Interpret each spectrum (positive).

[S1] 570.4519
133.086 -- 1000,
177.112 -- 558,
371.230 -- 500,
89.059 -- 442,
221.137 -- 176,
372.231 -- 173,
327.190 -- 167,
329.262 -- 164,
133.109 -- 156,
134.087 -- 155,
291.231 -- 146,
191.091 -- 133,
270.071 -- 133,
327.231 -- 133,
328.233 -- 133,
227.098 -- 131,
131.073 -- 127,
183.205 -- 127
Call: Ion C29H64NO9+, likely [M+NH4]+ of C29H60O9; structure open. This scan alone may not settle the call. Estimated probability 0.74. It comes off at 7.6 min.
Candidates for C29H60O9 [M+NH4]+, with the chance of each: CCCCCCCCCCCC(C)OCCOCCOCCOCCOCCOCCOCCOCCO 0.20; CCCCCCCCCCCCCOCCOCCOCCOCCOCCOCCOCCOCCO 0.13; none of these 0.67

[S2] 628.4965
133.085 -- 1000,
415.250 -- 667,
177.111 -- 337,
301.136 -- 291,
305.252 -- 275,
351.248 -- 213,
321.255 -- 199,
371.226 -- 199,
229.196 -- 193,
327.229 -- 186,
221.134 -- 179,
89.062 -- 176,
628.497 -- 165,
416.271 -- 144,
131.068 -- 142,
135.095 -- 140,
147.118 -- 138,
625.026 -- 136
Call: Best ion formula, uncertain: C32H70NO10+. Estimated probability 0.65. It comes off at 8.0 min.

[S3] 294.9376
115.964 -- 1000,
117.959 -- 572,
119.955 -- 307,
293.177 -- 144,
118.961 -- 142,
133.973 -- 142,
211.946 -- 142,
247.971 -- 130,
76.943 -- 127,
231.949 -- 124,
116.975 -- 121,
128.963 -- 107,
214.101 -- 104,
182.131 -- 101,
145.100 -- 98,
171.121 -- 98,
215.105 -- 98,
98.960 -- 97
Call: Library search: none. No confident formula. It comes off at 12.2 min.

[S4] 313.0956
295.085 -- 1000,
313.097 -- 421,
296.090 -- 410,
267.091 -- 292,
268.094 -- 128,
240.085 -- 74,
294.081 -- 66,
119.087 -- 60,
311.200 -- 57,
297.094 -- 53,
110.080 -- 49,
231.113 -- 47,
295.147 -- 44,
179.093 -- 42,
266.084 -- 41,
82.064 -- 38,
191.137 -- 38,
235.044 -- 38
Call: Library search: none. No confident formula. Precursor loses H2O to 295.085, CH2O2 to 267.091. It comes off at 6.7 min.

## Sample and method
Source given for the study: environmental samples
Acquired on: maXis
Preparation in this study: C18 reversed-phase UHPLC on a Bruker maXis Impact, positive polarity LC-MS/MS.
Setting: cave
Material: bacterial isolate
Study: Cave Bacteria Metabolic Profiling
Repository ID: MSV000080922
